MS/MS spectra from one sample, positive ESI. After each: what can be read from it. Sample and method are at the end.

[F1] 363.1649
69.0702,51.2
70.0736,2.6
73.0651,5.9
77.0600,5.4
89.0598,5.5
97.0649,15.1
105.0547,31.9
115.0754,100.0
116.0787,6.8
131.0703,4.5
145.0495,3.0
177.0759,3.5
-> C16H27O9+; most likely C16H26O9 as [M+H]+. No structure assigned. Confidence 0.86. tR 233 s.
Peak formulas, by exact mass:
69.0702 C5H9+
73.0651 C4H9O+
77.0600 C3H9O2+
89.0598 C4H9O2+
97.0649 C6H9O+
105.0547 C4H9O3+
115.0754 C6H11O2+
131.0703 C6H11O3+

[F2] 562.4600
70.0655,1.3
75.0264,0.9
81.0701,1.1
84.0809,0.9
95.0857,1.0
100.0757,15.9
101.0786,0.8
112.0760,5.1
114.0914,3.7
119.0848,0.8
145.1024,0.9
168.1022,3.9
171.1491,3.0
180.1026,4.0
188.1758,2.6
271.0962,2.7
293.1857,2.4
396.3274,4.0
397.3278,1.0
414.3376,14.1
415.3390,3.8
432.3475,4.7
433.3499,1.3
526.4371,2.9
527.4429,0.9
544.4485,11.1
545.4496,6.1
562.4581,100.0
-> C33H60N3O4+; most likely C33H59N3O4 as [M+H]+. No structure assigned. Confidence 0.96. tR 234 s.
Possible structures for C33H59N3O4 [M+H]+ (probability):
CC(=O)NCCCCNCCCNC(=O)CCC(C)C1CCC2C3CCC4CC(O)CCC4(C)C3CC(O)C12C (0.21)
CC(=O)NCCCCNCCCNC(=O)CCC(C)C1CCC2C3CC(O)C4CC(O)CCC4(C)C3CCC12C (0.13)
none of these (0.66)
Peak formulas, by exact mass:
70.0655 C4H8N+
81.0701 C6H9+
84.0809 C5H10N+
95.0857 C7H11+
100.0757 C5H10NO+
112.0760 C6H10NO+
114.0914 C6H12NO+
119.0848 C9H11+
168.1022 C9H14NO2+
171.1491 C9H19N2O+
180.1026 C10H14NO2+
188.1758 C9H22N3O+
271.0962 C16H15O4+
293.1857 C16H25N2O3+
414.3376 C27H44NO2+
432.3475 C27H46NO3+
526.4371 C33H56N3O2+ loss of 2 H2O
544.4485 C33H58N3O3+ loss of H2O
562.4581 C33H60N3O4+ precursor

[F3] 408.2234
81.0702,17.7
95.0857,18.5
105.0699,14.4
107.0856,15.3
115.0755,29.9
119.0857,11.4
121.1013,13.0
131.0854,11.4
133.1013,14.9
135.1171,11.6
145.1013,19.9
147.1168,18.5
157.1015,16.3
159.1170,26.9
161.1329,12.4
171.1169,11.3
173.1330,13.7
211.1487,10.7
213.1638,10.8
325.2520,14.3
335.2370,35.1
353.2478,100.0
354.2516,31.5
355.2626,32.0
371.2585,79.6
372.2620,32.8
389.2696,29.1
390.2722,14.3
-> Small ions: 173.1330 C13H17+, 171.1169 C13H15+, 161.1329 C12H17+, 159.1170 C12H15+, 157.1015 C12H13+, 147.1168 C11H15+, 145.1013 C11H13+, 135.1171 C10H15+, 133.1013 C10H13+, 131.0854 C10H11+, 121.1013 C9H13+, 119.0857 C9H11+, 107.0856 C8H11+, 105.0699 C8H9+, 95.0857 C7H11+, 81.0702 C6H9+. No confident formula. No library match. tR 234 s.

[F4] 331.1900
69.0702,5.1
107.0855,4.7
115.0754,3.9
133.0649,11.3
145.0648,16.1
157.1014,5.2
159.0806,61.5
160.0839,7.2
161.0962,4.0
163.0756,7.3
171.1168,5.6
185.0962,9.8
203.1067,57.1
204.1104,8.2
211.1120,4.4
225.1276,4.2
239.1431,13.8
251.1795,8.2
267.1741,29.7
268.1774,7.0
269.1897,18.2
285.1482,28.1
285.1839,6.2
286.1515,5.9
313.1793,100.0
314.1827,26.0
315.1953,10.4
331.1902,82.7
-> Likely 15-Hydroxy-7-oxodehydroabietic acid, CC(C)(O)c1ccc2c(c1)C(=O)CC1C(C)(C(=O)O)CCCC21C or a close isomer (C20H26O4, [M+H]+). Likely class: Prenol lipids. Confidence 0.76. tR 238 s.
Possible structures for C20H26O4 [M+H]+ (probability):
15-Hydroxy-7-oxodehydroabietic acid, CC(C)(O)c1ccc2c(c1)C(=O)CC1C(C)(C(=O)O)CCCC21C (0.47)
CC(CO)c1ccc2c(c1)C(=O)CC1C(C)(C(=O)O)CCCC21C (in silico) (0.03)
none of these (0.50)
Peak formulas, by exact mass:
69.0702 C5H9+
107.0855 C8H11+
133.0649 C9H9O+
145.0648 C10H9O+
157.1014 C12H13+
159.0806 C11H11O+
161.0962 C11H13O+
163.0756 C10H11O2+
171.1168 C13H15+
185.0962 C13H13O+
203.1067 C13H15O2+
211.1120 C15H15O+
225.1276 C16H17O+
239.1431 C17H19O+ loss of C3H8O3
251.1795 C19H23+ loss of CH4O4
267.1741 C19H23O+ loss of CH2O2 + H2O
269.1897 C19H25O+ loss of CH2O3
285.1482 C18H21O3+ loss of C2H6O
285.1839 C19H25O2+ loss of CH2O2
313.1793 C20H25O3+ loss of H2O
331.1902 C20H27O4+ precursor

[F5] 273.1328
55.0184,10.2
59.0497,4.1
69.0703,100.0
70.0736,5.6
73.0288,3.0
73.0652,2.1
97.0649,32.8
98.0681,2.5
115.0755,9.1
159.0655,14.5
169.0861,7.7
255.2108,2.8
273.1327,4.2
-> Ion formula probably C13H21O6+. Confidence 0.59. tR 238 s.
Peak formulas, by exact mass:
55.0184 C3H3O+
59.0497 C3H7O+
69.0703 C5H9+
97.0649 C6H9O+
115.0755 C6H11O2+
159.0655 C7H11O4+
169.0861 C9H13O3+
273.1327 C13H21O6+ precursor

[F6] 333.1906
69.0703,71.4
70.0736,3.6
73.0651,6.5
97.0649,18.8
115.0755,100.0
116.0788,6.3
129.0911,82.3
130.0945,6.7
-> Ranked ion formulas (unconfirmed): C16H29O7+, score 0.77. Top candidate: [M+H]+ of C16H28O7. If C16H29O7+: main product ions: 129.0911 C7H13O2+, 115.0755 C6H11O2+, 97.0649 C6H9O+, 73.0651 C4H9O+, 69.0703 C5H9+. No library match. tR 240 s.

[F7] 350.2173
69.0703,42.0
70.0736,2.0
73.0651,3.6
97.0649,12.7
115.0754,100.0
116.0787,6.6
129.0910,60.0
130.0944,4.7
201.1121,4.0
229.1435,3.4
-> Ranked ion formulas (unconfirmed): C16H32NO7+, score 0.79. Top candidate: [M+NH4]+ of C16H28O7. If C16H32NO7+: fragments: 129.0910 C7H13O2+, 115.0754 C6H11O2+, 97.0649 C6H9O+, 69.0703 C5H9+. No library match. tR 241 s.

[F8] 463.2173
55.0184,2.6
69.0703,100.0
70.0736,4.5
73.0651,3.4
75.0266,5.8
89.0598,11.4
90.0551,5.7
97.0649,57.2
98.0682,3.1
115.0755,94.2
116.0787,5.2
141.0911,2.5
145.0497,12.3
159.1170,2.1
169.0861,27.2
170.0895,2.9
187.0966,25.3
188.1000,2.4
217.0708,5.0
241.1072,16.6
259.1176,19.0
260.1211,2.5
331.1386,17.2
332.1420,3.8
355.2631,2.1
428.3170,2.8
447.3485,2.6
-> Ion formula probably C21H35O11+. Confidence 0.59. tR 244 s.
Peak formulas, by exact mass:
69.0703 C5H9+
89.0598 C4H9O2+
97.0649 C6H9O+
115.0755 C6H11O2+
145.0497 C6H9O4+
169.0861 C9H13O3+
187.0966 C9H15O4+
217.0708 C9H13O6+
241.1072 C12H17O5+
259.1176 C12H19O6+
331.1386 C15H23O8+

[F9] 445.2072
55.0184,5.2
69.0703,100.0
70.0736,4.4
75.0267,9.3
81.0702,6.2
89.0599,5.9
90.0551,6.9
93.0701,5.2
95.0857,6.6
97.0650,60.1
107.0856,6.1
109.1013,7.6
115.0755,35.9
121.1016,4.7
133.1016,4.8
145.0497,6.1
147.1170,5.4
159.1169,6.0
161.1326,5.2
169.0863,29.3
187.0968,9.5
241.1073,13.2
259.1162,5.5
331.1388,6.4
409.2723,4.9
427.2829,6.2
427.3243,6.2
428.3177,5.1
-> Ion formula probably C21H33O10+. Confidence 0.70. tR 244 s.
Peak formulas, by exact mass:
55.0184 C3H3O+
69.0703 C5H9+
81.0702 C6H9+
89.0599 C4H9O2+
93.0701 C7H9+
95.0857 C7H11+
97.0650 C6H9O+
107.0856 C8H11+
109.1013 C8H13+
115.0755 C6H11O2+
121.1016 C9H13+
133.1016 C10H13+
145.0497 C6H9O4+
147.1170 C11H15+
159.1169 C12H15+
161.1326 C12H17+
169.0863 C9H13O3+
187.0968 C9H15O4+
241.1073 C12H17O5+
259.1162 C12H19O6+
331.1388 C15H23O8+

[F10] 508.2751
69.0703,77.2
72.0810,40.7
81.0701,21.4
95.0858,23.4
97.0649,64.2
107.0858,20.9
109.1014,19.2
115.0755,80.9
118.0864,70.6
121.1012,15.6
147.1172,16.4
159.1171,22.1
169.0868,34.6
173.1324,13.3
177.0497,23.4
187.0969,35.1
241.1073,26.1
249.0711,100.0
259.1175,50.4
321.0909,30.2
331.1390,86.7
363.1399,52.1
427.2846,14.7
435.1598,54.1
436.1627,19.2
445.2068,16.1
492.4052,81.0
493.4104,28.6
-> Small ions: 173.1324 C13H17+, 159.1171 C12H15+, 147.1172 C11H15+, 121.1012 C9H13+, 118.0864 C5H12NO2+, 109.1014 C8H13+, 107.0858 C8H11+, 95.0858 C7H11+, 81.0701 C6H9+, 72.0810 C4H10N+, 69.0703 C5H9+. No confident formula. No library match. tR 245 s.

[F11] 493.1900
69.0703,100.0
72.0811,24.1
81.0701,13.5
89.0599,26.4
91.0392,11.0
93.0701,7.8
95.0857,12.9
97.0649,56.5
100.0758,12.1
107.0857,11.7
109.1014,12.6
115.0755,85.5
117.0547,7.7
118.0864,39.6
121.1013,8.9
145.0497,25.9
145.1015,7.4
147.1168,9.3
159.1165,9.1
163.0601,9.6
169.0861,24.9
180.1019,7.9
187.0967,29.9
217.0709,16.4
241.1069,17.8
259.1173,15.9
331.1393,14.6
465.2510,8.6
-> Ion formula probably C21H33O13+. Another ion of the same compound would help confirm this. Confidence 0.67. tR 245 s.
Peak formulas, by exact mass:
69.0703 C5H9+
81.0701 C6H9+
89.0599 C4H9O2+
91.0392 C3H7O3+
93.0701 C7H9+
95.0857 C7H11+
97.0649 C6H9O+
107.0857 C8H11+
109.1014 C8H13+
115.0755 C6H11O2+
117.0547 C5H9O3+
121.1013 C9H13+
145.0497 C6H9O4+
145.1015 C11H13+
147.1168 C11H15+
159.1165 C12H15+
163.0601 C6H11O5+
169.0861 C9H13O3+
187.0967 C9H15O4+
217.0709 C9H13O6+
241.1069 C12H17O5+
259.1173 C12H19O6+
331.1393 C15H23O8+

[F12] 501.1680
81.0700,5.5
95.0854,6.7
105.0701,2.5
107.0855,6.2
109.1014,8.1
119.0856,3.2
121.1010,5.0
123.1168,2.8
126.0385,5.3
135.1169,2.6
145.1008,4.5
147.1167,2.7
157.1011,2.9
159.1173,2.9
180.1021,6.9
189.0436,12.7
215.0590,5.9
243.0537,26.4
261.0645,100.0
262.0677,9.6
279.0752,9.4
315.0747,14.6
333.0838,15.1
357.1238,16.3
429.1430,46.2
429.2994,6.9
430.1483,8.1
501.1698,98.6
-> Small ions: 109.1014 C8H13+, 107.0855 C8H11+, 95.0854 C7H11+, 81.0700 C6H9+. No confident formula. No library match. tR 246 s.

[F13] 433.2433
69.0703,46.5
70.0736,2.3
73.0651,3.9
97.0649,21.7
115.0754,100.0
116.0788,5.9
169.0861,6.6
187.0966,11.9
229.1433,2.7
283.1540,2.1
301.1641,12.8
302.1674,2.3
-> C21H37O9+; most likely C21H36O9 as [M+H]+. No structure assigned. Confidence 0.77. tR 250 s.
Peak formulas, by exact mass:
69.0703 C5H9+
97.0649 C6H9O+
115.0754 C6H11O2+
169.0861 C9H13O3+
187.0966 C9H15O4+
301.1641 C15H25O6+

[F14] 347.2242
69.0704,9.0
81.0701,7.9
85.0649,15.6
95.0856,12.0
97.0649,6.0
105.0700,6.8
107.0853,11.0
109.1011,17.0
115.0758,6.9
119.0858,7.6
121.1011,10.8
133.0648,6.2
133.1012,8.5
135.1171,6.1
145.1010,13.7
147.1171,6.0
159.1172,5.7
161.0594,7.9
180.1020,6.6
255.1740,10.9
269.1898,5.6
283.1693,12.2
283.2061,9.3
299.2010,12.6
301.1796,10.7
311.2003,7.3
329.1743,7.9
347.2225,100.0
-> C21H31O4+; most likely C21H30O4 as [M+H]+. No structure assigned. Confidence 0.80. tR 252 s.
Peak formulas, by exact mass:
69.0704 C5H9+
81.0701 C6H9+
85.0649 C5H9O+
95.0856 C7H11+
97.0649 C6H9O+
105.0700 C8H9+
107.0853 C8H11+
109.1011 C8H13+
115.0758 C6H11O2+
119.0858 C9H11+
121.1011 C9H13+
133.0648 C9H9O+
133.1012 C10H13+
135.1171 C10H15+
145.1010 C11H13+
147.1171 C11H15+
159.1172 C12H15+
161.0594 C10H9O2+
255.1740 C18H23O+ loss of C3H8O3
269.1898 C19H25O+ loss of C2H6O3
283.1693 C19H23O2+ loss of C2H8O2
283.2061 C20H27O+ loss of CH2O2 + H2O
299.2010 C20H27O2+ loss of CH4O2
301.1796 C19H25O3+ loss of C2H6O
311.2003 C21H27O2+ loss of 2 H2O
347.2225 C21H31O4+ precursor

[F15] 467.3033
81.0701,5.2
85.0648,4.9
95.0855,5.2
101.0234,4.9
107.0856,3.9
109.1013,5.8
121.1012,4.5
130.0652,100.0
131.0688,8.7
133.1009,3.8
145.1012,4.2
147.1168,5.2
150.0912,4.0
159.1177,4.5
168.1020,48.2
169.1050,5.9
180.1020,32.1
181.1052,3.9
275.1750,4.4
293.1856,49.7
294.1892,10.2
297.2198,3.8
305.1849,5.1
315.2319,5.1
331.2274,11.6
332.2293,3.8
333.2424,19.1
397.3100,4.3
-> Small ions: 147.1168 C11H15+, 130.0652 C9H8N+, 109.1013 C8H13+, 95.0855 C7H11+, 81.0701 C6H9+. No confident formula. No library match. tR 253 s.

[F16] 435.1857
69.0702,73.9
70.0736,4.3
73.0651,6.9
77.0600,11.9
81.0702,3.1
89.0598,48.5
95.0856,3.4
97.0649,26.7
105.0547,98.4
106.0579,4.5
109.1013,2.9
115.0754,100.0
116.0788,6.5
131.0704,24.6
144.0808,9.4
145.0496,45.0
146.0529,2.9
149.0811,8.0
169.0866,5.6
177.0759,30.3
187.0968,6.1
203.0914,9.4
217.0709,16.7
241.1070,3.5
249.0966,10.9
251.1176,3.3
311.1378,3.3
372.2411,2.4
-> Ion formula probably C19H31O11+. Another ion of the same compound would help confirm this. Confidence 0.90. tR 256 s.
Peak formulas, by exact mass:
69.0702 C5H9+
73.0651 C4H9O+
77.0600 C3H9O2+
89.0598 C4H9O2+
97.0649 C6H9O+
105.0547 C4H9O3+
115.0754 C6H11O2+
131.0704 C6H11O3+
145.0496 C6H9O4+
149.0811 C6H13O4+
169.0866 C9H13O3+
177.0759 C7H13O5+
187.0968 C9H15O4+
203.0914 C9H15O5+
217.0709 C9H13O6+
249.0966 C10H17O7+

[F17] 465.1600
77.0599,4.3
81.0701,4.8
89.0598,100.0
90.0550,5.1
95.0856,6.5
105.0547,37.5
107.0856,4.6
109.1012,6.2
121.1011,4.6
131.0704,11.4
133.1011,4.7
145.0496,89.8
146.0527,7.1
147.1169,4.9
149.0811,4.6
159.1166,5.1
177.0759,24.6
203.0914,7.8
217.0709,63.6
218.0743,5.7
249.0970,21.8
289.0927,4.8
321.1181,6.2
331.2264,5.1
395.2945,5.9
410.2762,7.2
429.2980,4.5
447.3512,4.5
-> Ion formula probably C19H29O13+. Confidence 0.53. tR 257 s.
Peak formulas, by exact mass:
77.0599 C3H9O2+
81.0701 C6H9+
89.0598 C4H9O2+
95.0856 C7H11+
105.0547 C4H9O3+
107.0856 C8H11+
109.1012 C8H13+
121.1011 C9H13+
131.0704 C6H11O3+
133.1011 C10H13+
145.0496 C6H9O4+
147.1169 C11H15+
149.0811 C6H13O4+
159.1166 C12H15+
177.0759 C7H13O5+
203.0914 C9H15O5+
217.0709 C9H13O6+
249.0970 C10H17O7+
289.0927 C12H17O8+
321.1181 C13H21O9+

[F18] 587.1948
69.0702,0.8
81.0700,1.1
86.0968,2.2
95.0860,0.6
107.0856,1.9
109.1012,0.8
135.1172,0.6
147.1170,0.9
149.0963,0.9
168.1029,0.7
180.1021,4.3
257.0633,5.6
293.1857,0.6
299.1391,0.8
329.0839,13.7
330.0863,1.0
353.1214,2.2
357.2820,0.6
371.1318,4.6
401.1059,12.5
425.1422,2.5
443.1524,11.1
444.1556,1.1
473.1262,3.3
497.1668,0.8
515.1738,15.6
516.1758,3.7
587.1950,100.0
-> Neutral losses: C6H10O5 to 425.1422. Small ions: 147.1170 C11H15+, 109.1012 C8H13+, 107.0856 C8H11+, 86.0968 C5H12N+, 81.0700 C6H9+, 69.0702 C5H9+. No confident formula. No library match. tR 259 s.

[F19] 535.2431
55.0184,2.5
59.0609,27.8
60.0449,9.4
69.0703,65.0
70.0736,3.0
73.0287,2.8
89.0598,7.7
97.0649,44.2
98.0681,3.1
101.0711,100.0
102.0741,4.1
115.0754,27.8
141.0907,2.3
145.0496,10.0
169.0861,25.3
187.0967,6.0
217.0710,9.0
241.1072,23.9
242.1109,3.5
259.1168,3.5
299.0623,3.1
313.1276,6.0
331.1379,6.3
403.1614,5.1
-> Small ions: 101.0711 C4H9N2O+, 89.0598 C4H9O2+, 69.0703 C5H9+, 60.0449 C2H6NO+, 59.0609 C2H7N2+. No confident formula. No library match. tR 260 s.

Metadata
Source: Rattus norvegicus
MS platform: Q Exactive
Material: feces
Project: ONR RatStudy
